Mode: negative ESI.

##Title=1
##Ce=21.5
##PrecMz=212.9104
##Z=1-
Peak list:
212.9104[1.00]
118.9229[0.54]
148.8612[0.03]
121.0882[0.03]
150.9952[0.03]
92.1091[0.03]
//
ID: Reads as inorganic or metal-containing ion. RT 870 s.

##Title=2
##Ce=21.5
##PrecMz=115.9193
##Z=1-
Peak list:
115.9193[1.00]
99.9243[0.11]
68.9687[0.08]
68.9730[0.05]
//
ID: Reads as inorganic or metal-containing ion. RT 870 s.

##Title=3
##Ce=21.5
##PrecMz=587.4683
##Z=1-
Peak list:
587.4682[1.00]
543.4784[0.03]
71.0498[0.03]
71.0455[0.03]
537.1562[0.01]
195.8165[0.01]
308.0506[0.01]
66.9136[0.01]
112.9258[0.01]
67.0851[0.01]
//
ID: Ion formula probably C37H63O5-. RT 870 s.

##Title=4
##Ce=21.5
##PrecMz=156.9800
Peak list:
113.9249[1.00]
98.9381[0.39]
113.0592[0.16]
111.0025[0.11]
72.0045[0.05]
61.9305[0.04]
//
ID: Reads as inorganic or metal-containing ion. RT 870 s.

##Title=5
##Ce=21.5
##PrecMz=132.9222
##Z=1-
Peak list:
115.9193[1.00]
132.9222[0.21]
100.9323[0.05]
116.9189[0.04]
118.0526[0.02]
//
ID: Reads as inorganic or metal-containing ion. A better scan would help confirm this. RT 871 s.

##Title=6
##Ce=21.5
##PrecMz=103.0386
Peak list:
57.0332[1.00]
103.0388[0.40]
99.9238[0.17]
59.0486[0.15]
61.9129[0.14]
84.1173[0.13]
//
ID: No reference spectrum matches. No confident formula. Neutral losses: CO2 to 59.0486, CH2O2 to 57.0332. RT 872 s.

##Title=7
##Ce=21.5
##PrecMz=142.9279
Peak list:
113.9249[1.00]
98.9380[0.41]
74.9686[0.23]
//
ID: Reads as inorganic or metal-containing ion. A better scan would help confirm this. RT 872 s.

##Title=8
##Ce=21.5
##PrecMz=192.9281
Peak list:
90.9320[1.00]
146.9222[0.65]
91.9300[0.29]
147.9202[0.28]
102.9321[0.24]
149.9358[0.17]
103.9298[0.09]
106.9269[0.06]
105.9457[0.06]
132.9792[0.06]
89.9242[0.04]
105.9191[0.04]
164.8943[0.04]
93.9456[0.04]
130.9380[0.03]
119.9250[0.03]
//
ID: Reads as inorganic or metal-containing ion. RT 873 s.

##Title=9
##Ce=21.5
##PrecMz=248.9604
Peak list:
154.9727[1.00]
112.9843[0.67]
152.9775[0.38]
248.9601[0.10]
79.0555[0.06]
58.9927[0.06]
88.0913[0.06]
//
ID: Reads as inorganic or metal-containing ion. RT 873 s.

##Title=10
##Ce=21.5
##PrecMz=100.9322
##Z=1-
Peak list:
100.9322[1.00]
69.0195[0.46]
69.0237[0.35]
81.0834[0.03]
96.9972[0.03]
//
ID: Reads as inorganic or metal-containing ion. A better scan would help confirm this. RT 873 s.

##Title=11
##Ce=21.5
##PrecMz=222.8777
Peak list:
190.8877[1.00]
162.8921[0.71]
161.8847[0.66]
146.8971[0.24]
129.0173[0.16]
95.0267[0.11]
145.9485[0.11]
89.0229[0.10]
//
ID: Reads as inorganic or metal-containing ion. RT 874 s.

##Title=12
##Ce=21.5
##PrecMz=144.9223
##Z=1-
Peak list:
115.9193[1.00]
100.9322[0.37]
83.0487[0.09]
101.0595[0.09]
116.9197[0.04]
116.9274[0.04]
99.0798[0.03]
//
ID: Reads as inorganic or metal-containing ion. RT 875 s.

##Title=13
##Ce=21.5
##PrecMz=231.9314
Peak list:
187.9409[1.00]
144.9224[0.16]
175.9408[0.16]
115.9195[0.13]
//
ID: Reads as inorganic or metal-containing ion. RT 875 s.

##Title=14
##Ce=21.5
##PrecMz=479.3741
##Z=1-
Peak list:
433.3694[1.00] = C28H49O3- (loss of CH2O2)
365.8222[0.09]
407.7079[0.08]
170.1839[0.08]
127.9961[0.08]
467.0005[0.08]
//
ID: Ion formula probably C29H51O5-. RT 876 s.

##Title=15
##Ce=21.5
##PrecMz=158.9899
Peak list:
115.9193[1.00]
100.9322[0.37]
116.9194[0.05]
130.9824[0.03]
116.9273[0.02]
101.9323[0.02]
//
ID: Reads as inorganic or metal-containing ion. The spectrum may be mixed. RT 879 s.

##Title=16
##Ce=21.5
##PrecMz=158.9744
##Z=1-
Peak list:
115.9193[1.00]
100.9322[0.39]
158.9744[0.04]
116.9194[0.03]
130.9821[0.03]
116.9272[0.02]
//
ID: Reads as inorganic or metal-containing ion. RT 879 s.

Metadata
Organism or sample type: Solanum lycopersicum
Instrument: Thermo Q Exactive Plus Orbitrap
This injection: strain: Moneymaker; treatment: hypoxia (48 h waterlogging); extract: isopropanol/chloroform/methanol lipid extraction; material: roots; method: C30 reversed phase, negative mode; chromatography: Reversed phase; Thermo Accucore C30 (150 x 2.1mm,2.6um)
Study: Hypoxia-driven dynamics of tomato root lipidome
